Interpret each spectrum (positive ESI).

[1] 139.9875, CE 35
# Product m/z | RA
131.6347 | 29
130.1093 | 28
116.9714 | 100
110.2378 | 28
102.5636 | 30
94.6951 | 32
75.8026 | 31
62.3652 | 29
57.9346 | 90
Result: Likely inorganic or metal-containing ion. This scan alone may not settle the call. It comes off at 10.8 min.

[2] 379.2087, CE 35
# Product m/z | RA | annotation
379.2093 | 100 | C17H27N6O4+ (precursor)
232.1400 | 54 | C8H18N5O3+ (loss of C9H9NO)
222.2120 | 30 | 
169.1079 | 44 | C7H13N4O+
107.8839 | 32 | 
89.0594 | 44 | 
81.9191 | 29 | 
78.0031 | 32 | 
70.0648 | 69 | C4H8N+
Result: [M+H]+ of C17H26N6O4; a weak lead is Arg-Gly-Phe, NC(N)=NCCCC(N)C(=O)NCC(=O)NC(Cc1ccccc1)C(=O)O or something close to it. Class: Polypeptides. This scan alone may not settle the call. It comes off at 10.8 min.
Structure candidates for C17H26N6O4 [M+H]+, most likely first: Arg-Gly-Phe, NC(N)=NCCCC(N)C(=O)NCC(=O)NC(Cc1ccccc1)C(=O)O 40% | other 60%

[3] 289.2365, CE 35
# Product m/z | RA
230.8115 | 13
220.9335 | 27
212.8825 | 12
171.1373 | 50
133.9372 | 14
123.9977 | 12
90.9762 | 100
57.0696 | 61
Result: C16H33O4+; most likely C16H32O4 as [M+H]+. No structure assigned. Some main peaks are unassigned, so the spectrum may be mixed. The spectrum may be mixed. It comes off at 11.0 min.

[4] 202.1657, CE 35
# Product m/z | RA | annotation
202.1656 | 71 | C8H20N5O+ (precursor)
114.1021 | 48 | C5H12N3+ (loss of C3H8N2O)
111.0608 | 15 | 
102.0908 | 37 | C5H12NO+ (loss of C3H8N4)
91.0372 | 18 | 
79.0105 | 16 | 
72.0804 | 100 | C4H10N+ (loss of C4H10N4O)
60.0319 | 16 | 
Result: C8H20N5O+; most likely C8H19N5O as [M+H]+. No structure assigned. The spectrum may be mixed. It comes off at 10.9 min.
Structure candidates for C8H19N5O [M+H]+, most likely first: 2-amino-N-[4-(diaminomethylideneamino)butyl]propanamide, CC(N)C(=O)NCCCCN=C(N)N (in silico) 6% | N=C(N)NCCCCNC(=O)CCN (in silico) 5% | other 89%

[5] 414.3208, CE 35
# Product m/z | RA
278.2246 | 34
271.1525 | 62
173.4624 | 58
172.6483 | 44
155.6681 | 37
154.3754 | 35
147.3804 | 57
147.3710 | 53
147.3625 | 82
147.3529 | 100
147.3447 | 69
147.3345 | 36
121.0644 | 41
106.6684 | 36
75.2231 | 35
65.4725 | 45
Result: Best ion formula, uncertain: C23H44NO5+. This scan alone may not settle the call. Some main peaks are unassigned, so the spectrum may be mixed. It comes off at 10.8 min.

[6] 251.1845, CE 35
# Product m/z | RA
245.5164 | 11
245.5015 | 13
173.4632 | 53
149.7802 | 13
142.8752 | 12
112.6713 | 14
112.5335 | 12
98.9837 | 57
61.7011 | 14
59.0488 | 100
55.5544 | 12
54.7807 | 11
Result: Best ion formula, uncertain: C12H27O5+. Some main peaks are unassigned, so the spectrum may be mixed. It comes off at 10.9 min.

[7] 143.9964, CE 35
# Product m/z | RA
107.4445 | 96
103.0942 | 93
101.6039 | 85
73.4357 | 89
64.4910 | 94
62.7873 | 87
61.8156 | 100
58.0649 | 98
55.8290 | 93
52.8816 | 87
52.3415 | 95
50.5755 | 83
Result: Likely inorganic or metal-containing ion. This scan alone may not settle the call. It comes off at 10.8 min.

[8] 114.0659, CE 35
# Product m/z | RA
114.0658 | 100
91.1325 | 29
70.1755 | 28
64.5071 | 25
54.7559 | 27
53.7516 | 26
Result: Best ion formula, uncertain: C4H8N3O+. Possibly formed in the source. It comes off at 10.9 min.

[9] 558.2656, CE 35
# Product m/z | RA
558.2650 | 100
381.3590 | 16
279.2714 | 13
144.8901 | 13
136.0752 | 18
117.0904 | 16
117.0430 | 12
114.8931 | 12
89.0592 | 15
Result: The ion is C26H36N7O7+. This scan alone may not settle the call. The spectrum may be mixed. It comes off at 10.8 min.

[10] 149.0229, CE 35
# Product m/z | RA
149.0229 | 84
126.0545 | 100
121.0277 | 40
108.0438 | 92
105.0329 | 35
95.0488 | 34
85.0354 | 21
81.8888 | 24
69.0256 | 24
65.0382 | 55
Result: The ion is C8H5O3+. Possibly formed in the source. Some main peaks are unassigned, so the spectrum may be mixed. The spectrum may be mixed. It comes off at 11.0 min.

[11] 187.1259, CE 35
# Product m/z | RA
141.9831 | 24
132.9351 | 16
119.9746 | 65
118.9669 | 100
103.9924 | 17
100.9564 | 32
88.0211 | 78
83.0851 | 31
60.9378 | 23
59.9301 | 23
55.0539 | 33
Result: The ion is C9H19N2S+. This scan alone may not settle the call. Some main peaks are unassigned, so the spectrum may be mixed. It comes off at 10.8 min.

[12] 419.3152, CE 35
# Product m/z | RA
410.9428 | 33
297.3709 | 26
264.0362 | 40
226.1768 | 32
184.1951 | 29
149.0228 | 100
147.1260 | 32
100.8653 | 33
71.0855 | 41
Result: Best ion formula, uncertain: C26H43O4+. Some main peaks are unassigned, so the spectrum may be mixed. It comes off at 11.0 min.

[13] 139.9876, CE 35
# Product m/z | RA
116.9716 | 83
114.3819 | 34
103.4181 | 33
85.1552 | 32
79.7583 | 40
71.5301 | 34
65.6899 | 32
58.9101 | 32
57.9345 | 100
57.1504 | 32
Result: Likely inorganic or metal-containing ion. This scan alone may not settle the call. It comes off at 10.9 min.

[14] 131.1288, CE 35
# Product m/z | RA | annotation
124.0627 | 11 | 
107.0847 | 11 | 
86.0597 | 23 | 
72.0804 | 100 | C4H10N+ from *CCCCN
66.0230 | 14 | 
62.9095 | 11 | 
60.0552 | 30 | 
Result: Likely Agmatine, N=C(N)NCCCCN (C5H14N4, [M+H]+). Class: Organonitrogen compounds. This scan alone may not settle the call. It comes off at 11.0 min.
Structure candidates for C5H14N4 [M+H]+, most likely first: Agmatine, N=C(N)NCCCCN 88% | other 12%

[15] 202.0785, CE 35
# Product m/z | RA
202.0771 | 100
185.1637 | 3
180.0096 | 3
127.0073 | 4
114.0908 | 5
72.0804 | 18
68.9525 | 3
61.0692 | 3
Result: No confident match or formula. It comes off at 10.8 min.

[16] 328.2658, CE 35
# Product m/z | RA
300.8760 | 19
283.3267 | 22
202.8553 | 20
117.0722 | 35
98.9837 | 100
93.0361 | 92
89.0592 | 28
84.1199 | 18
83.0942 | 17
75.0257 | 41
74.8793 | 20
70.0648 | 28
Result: Not annotated. The spectrum may be mixed. It comes off at 10.9 min.

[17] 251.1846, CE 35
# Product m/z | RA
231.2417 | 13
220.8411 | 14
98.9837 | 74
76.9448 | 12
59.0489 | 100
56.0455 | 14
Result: The ion is C12H27O5+. This scan alone may not settle the call. It comes off at 10.8 min.

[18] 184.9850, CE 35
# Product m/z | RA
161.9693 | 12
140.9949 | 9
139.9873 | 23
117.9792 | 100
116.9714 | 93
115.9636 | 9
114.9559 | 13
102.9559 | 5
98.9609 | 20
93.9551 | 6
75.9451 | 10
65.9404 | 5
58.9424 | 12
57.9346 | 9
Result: Likely inorganic or metal-containing ion. It comes off at 10.9 min.

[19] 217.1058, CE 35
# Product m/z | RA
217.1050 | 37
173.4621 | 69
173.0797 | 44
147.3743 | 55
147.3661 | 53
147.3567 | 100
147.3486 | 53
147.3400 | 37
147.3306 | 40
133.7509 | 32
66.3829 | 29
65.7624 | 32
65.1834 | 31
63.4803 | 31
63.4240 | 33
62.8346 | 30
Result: Best ion formula, uncertain: C10H17O5+. This scan alone may not settle the call. Some main peaks are unassigned, so the spectrum may be mixed. It comes off at 10.9 min.

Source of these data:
Species: Homo sapiens
Acquired on: Obitrap ID-X Tribrid
Study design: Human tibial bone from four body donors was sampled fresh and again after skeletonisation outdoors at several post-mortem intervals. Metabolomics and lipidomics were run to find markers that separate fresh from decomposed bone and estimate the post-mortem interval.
Method: HILIC, positive ESI, metabolomics
Clinical group: deceased body donor
Time: 2-10 days (fresh, pre-placement)
Material: tibial bone
Decomposition stage: Fresh
Dataset: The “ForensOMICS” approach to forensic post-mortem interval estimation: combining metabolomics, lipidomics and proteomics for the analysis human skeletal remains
